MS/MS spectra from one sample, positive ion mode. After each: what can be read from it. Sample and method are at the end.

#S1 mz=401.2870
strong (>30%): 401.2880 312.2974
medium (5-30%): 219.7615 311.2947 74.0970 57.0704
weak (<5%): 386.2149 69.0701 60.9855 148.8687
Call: The ion is C20H42NaO6+. Another ion of the same compound would help confirm this. Retention 9.9 min.

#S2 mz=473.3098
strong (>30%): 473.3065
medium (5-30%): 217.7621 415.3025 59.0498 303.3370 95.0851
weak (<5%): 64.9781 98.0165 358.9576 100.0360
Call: Best ion formula, uncertain: C23H46NaO8+. Another ion of the same compound would help confirm this. Retention 10.0 min.

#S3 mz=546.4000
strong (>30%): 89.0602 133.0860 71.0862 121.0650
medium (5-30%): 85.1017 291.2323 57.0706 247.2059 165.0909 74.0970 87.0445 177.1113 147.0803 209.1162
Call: Tentatively CCCCCCCCCc1ccc(OCCOCCOCCOCCOCCOCCOCCO)cc1 (C29H52O8, [M+NH4]+). Retention 10.3 min.
Assigned peaks: m/z 291.2323 C19H31O2+; m/z 247.2059 C17H27O+; m/z 165.0909 C10H13O2+; m/z 147.0803 C10H11O+; m/z 121.0650 C8H9O+; m/z 87.0445 C4H7O2+; m/z 85.1017 C6H13+; m/z 71.0862 C5H11+; m/z 57.0706 C4H9+
Ranked candidates for C29H52O8 [M+NH4]+: CCCCCCCCCc1ccc(OCCOCCOCCOCCOCCOCCOCCO)cc1 0.54; CCCCCCC(C)(C)c1ccc(OCCOCCOCCOCCOCCOCCOCCO)cc1 0.09; CCC(C)CCC(CC)c1ccc(OCCOCCOCCOCCOCCOCCOCCO)cc1 0.04; not listed 0.33

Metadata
Source given for the study: environmental samples
Acquired on: Q Exactive HF
Preparation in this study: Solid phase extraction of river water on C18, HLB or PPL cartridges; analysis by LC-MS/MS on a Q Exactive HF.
Material: river water dissolved organic matter
Extract: HLB solid phase extraction
Dataset: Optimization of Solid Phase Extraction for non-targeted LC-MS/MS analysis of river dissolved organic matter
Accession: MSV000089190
